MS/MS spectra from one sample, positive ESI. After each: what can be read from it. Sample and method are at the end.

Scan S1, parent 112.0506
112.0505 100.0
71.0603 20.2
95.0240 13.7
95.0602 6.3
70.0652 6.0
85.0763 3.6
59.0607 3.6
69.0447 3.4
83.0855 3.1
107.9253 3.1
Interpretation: Ion C4H6N3O+, likely [M+H]+ of C4H5N3O; structure open. It comes off at 9.5 min.

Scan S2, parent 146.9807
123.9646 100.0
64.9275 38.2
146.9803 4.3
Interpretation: Reads as inorganic or metal-containing ion. (p = 0.80). It comes off at 6.3 min.

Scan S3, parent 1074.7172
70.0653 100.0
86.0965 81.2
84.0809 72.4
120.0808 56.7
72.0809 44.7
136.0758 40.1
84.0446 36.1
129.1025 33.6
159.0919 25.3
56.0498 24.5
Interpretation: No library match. No confident formula. Fragments with one fitting formula: 159.0919 C10H11N2+, 136.0758 C8H10NO+, 129.1025 C6H13N2O+, 120.0808 C8H10N+, 86.0965 C5H12N+, 84.0809 C5H10N+, 84.0446 C4H6NO+, 72.0809 C4H10N+, 70.0653 C4H8N+, 56.0498 C3H6N+. It comes off at 6.0 min.

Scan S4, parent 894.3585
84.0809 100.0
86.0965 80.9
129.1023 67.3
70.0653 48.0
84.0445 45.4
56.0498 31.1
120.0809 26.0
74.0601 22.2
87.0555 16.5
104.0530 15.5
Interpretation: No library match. No confident formula. Fragments with one fitting formula: 129.1023 C6H13N2O+, 120.0809 C8H10N+, 87.0555 C3H7N2O+, 86.0965 C5H12N+, 84.0809 C5H10N+, 84.0445 C4H6NO+, 74.0601 C3H8NO+, 70.0653 C4H8N+, 56.0498 C3H6N+. It comes off at 6.3 min.

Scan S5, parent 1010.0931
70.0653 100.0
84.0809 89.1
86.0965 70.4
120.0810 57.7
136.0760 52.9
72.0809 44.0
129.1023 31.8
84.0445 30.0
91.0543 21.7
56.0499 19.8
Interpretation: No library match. No confident formula. Fragments with one fitting formula: 136.0760 C8H10NO+, 129.1023 C6H13N2O+, 120.0810 C8H10N+, 91.0543 C7H7+, 86.0965 C5H12N+, 84.0809 C5H10N+, 84.0445 C4H6NO+, 72.0809 C4H10N+, 70.0653 C4H8N+, 56.0499 C3H6N+. It comes off at 6.1 min.

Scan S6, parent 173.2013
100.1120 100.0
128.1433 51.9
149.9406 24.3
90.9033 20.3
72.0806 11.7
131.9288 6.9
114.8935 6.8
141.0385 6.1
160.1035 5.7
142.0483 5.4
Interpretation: Ion C10H25N2+, likely [M+H]+ of C10H24N2; structure open. Likely class: Organonitrogen compounds. This scan alone may not settle the call. (p = 0.90). It comes off at 9.5 min.
Fragment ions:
  72.0806: C4H10N+ loss of C6H15N
  100.1120: C6H14N+ loss of C4H11N
  128.1433: C8H18N+ loss of C2H7N

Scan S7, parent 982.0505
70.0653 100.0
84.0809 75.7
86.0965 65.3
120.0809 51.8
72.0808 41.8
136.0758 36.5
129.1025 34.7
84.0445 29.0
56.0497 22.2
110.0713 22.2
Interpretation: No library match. No confident formula. Fragments with one fitting formula: 136.0758 C8H10NO+, 129.1025 C6H13N2O+, 120.0809 C8H10N+, 110.0713 C5H8N3+, 86.0965 C5H12N+, 84.0809 C5H10N+, 84.0445 C4H6NO+, 72.0808 C4H10N+, 70.0653 C4H8N+, 56.0497 C3H6N+. It comes off at 5.9 min.

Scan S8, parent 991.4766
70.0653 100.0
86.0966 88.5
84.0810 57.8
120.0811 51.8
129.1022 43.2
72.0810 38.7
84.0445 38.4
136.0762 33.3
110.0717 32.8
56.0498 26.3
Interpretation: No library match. No confident formula. Fragments with one fitting formula: 136.0762 C8H10NO+, 129.1022 C6H13N2O+, 120.0811 C8H10N+, 86.0966 C5H12N+, 84.0810 C5H10N+, 84.0445 C4H6NO+, 72.0810 C4H10N+, 70.0653 C4H8N+, 56.0498 C3H6N+. It comes off at 5.8 min.

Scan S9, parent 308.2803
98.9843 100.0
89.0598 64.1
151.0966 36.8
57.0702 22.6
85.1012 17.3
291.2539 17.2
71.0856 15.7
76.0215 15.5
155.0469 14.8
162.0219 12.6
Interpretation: Ion C16H38NO4+, likely [M+NH4]+ of C16H34O4; structure open. Likely class: Organooxygen compounds. (p = 0.91). It comes off at 7.5 min.
Possible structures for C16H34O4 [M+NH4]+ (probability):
  2-[2-(2-decoxyethoxy)ethoxy]ethanol, CCCCCCCCCCOCCOCCOCCO 0.18
  2-[2-[2-(8-methylnonoxy)ethoxy]ethoxy]ethanol, CC(C)CCCCCCCOCCOCCOCCO 0.08
  2-[2-[2-(2-methylnonoxy)ethoxy]ethoxy]ethanol, CCCCCCCC(C)COCCOCCOCCO 0.04
  2-[2-[2-(3-methylnonoxy)ethoxy]ethoxy]ethanol, CCCCCCC(C)CCOCCOCCOCCO 0.03
  other 0.67
Fragment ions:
  57.0702: C4H9+
  71.0856: C5H11+
  85.1012: C6H13+
  151.0966: C6H15O4+ loss of C10H23N
  291.2539: C16H35O4+ loss of NH3

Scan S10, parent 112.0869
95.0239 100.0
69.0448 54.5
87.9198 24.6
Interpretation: Best ion formula, uncertain: C5H10N3+. Possibly formed in the source. It comes off at 10.0 min.

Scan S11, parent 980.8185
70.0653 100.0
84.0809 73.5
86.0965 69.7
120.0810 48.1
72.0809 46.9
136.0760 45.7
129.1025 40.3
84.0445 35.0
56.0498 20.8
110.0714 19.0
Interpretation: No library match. No confident formula. Fragments with one fitting formula: 136.0760 C8H10NO+, 129.1025 C6H13N2O+, 120.0810 C8H10N+, 110.0714 C5H8N3+, 86.0965 C5H12N+, 84.0809 C5H10N+, 84.0445 C4H6NO+, 72.0809 C4H10N+, 70.0653 C4H8N+, 56.0498 C3H6N+. It comes off at 5.8 min.

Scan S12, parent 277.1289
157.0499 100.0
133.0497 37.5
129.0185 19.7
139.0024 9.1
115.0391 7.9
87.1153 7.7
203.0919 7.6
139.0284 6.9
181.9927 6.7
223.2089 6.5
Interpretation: Likely Triethyl citrate, CCOC(=O)CC(O)(CC(=O)OCC)C(=O)OCC (C12H20O7, [M+H]+). Likely class: Carboxylic acids and derivatives. (p = 0.90). It comes off at 7.4 min.
Possible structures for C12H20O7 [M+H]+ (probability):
  Triethyl citrate, CCOC(=O)CC(O)(CC(=O)OCC)C(=O)OCC 0.90
  other 0.10
Fragment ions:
  115.0391: C5H7O3+ loss of C7H14O4
  129.0185: C5H5O4+ loss of C7H16O3
  133.0497: C5H9O4+ loss of C7H12O3
  157.0499: C7H9O4+ loss of C5H12O3
  203.0919: C9H15O5+ loss of C3H6O2

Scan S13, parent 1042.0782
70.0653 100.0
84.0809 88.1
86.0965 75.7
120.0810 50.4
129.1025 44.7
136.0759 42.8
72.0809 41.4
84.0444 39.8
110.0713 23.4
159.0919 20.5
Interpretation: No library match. No confident formula. Fragments with one fitting formula: 159.0919 C10H11N2+, 136.0759 C8H10NO+, 129.1025 C6H13N2O+, 120.0810 C8H10N+, 110.0713 C5H8N3+, 86.0965 C5H12N+, 84.0809 C5H10N+, 84.0444 C4H6NO+, 72.0809 C4H10N+, 70.0653 C4H8N+. It comes off at 5.9 min.

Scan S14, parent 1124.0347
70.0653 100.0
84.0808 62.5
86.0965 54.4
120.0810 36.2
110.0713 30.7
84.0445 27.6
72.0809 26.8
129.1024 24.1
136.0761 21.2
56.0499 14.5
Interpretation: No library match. No confident formula. Fragments with one fitting formula: 136.0761 C8H10NO+, 129.1024 C6H13N2O+, 120.0810 C8H10N+, 110.0713 C5H8N3+, 86.0965 C5H12N+, 84.0808 C5H10N+, 84.0445 C4H6NO+, 72.0809 C4H10N+, 70.0653 C4H8N+, 56.0499 C3H6N+. It comes off at 5.8 min.

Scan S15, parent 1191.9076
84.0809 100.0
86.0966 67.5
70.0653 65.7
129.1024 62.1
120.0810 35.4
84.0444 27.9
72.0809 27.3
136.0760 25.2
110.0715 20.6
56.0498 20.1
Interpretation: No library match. No confident formula. Fragments with one fitting formula: 136.0760 C8H10NO+, 129.1024 C6H13N2O+, 120.0810 C8H10N+, 110.0715 C5H8N3+, 86.0966 C5H12N+, 84.0809 C5H10N+, 84.0444 C4H6NO+, 72.0809 C4H10N+, 70.0653 C4H8N+, 56.0498 C3H6N+. It comes off at 5.7 min.

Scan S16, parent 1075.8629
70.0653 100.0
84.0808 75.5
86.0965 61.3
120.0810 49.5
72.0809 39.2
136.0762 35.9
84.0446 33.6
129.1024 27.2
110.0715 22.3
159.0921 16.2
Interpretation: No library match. No confident formula. Fragments with one fitting formula: 159.0921 C10H11N2+, 136.0762 C8H10NO+, 129.1024 C6H13N2O+, 120.0810 C8H10N+, 110.0715 C5H8N3+, 86.0965 C5H12N+, 84.0808 C5H10N+, 84.0446 C4H6NO+, 72.0809 C4H10N+, 70.0653 C4H8N+. It comes off at 6.1 min.

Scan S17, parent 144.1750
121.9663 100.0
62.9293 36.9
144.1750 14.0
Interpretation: Best ion formula, uncertain: C9H22N+. Much of the strong signal is not assigned to this ion. It comes off at 7.4 min.

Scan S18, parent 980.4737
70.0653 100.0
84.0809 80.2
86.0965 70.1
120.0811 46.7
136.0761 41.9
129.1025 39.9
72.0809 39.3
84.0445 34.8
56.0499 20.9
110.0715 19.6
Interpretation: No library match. No confident formula. Fragments with one fitting formula: 136.0761 C8H10NO+, 129.1025 C6H13N2O+, 120.0811 C8H10N+, 110.0715 C5H8N3+, 86.0965 C5H12N+, 84.0809 C5H10N+, 84.0445 C4H6NO+, 72.0809 C4H10N+, 70.0653 C4H8N+, 56.0499 C3H6N+. It comes off at 5.7 min.

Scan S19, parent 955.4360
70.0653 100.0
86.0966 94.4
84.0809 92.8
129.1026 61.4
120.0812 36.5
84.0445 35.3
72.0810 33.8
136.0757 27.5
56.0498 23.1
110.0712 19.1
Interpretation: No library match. No confident formula. Fragments with one fitting formula: 136.0757 C8H10NO+, 129.1026 C6H13N2O+, 120.0812 C8H10N+, 110.0712 C5H8N3+, 86.0966 C5H12N+, 84.0809 C5H10N+, 84.0445 C4H6NO+, 72.0810 C4H10N+, 70.0653 C4H8N+, 56.0498 C3H6N+. It comes off at 6.1 min.

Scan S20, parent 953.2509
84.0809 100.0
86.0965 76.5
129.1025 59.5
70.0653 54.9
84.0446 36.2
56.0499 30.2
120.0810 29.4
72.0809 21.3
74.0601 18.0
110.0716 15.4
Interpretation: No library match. No confident formula. Fragments with one fitting formula: 129.1025 C6H13N2O+, 120.0810 C8H10N+, 110.0716 C5H8N3+, 86.0965 C5H12N+, 84.0809 C5H10N+, 84.0446 C4H6NO+, 74.0601 C3H8NO+, 72.0809 C4H10N+, 70.0653 C4H8N+, 56.0499 C3H6N+. It comes off at 6.4 min.

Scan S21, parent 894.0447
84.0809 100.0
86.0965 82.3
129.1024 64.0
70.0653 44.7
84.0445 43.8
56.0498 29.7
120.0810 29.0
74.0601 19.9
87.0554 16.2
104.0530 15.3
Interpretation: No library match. No confident formula. Fragments with one fitting formula: 129.1024 C6H13N2O+, 120.0810 C8H10N+, 87.0554 C3H7N2O+, 86.0965 C5H12N+, 84.0809 C5H10N+, 84.0445 C4H6NO+, 74.0601 C3H8NO+, 70.0653 C4H8N+, 56.0498 C3H6N+. It comes off at 5.9 min.

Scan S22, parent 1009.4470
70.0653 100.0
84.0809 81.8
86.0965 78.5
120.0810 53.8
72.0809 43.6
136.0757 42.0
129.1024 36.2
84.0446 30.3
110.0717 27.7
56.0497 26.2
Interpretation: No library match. No confident formula. Fragments with one fitting formula: 136.0757 C8H10NO+, 129.1024 C6H13N2O+, 120.0810 C8H10N+, 86.0965 C5H12N+, 84.0809 C5H10N+, 84.0446 C4H6NO+, 72.0809 C4H10N+, 70.0653 C4H8N+, 56.0497 C3H6N+. It comes off at 5.9 min.

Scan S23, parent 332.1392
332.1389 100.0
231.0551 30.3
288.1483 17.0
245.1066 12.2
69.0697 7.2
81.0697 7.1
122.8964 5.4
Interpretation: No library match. No confident formula. Neutral losses: CO2 to 288.1483. Fragments with one fitting formula: 81.0697 C6H9+, 69.0697 C5H9+. It comes off at 8.6 min.

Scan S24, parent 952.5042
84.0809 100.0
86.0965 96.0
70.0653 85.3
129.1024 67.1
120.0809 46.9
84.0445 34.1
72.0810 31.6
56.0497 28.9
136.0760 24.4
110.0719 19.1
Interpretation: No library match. No confident formula. Fragments with one fitting formula: 136.0760 C8H10NO+, 129.1024 C6H13N2O+, 120.0809 C8H10N+, 86.0965 C5H12N+, 84.0809 C5H10N+, 84.0445 C4H6NO+, 72.0810 C4H10N+, 70.0653 C4H8N+, 56.0497 C3H6N+. It comes off at 6.2 min.

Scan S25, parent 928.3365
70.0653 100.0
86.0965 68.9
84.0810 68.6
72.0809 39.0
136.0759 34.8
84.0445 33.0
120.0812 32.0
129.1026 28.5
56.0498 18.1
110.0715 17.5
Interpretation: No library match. No confident formula. Fragments with one fitting formula: 136.0759 C8H10NO+, 129.1026 C6H13N2O+, 120.0812 C8H10N+, 110.0715 C5H8N3+, 86.0965 C5H12N+, 84.0810 C5H10N+, 84.0445 C4H6NO+, 72.0809 C4H10N+, 70.0653 C4H8N+, 56.0498 C3H6N+. It comes off at 5.7 min.

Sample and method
Organism or sample type: Mus musculus
Acquired on: Q Exactive
Material: feces
Strain: C57BL/6J
Method: Q Exactive
Study: Hyperglycemic Gut Antibiotic Resilience
MassIVE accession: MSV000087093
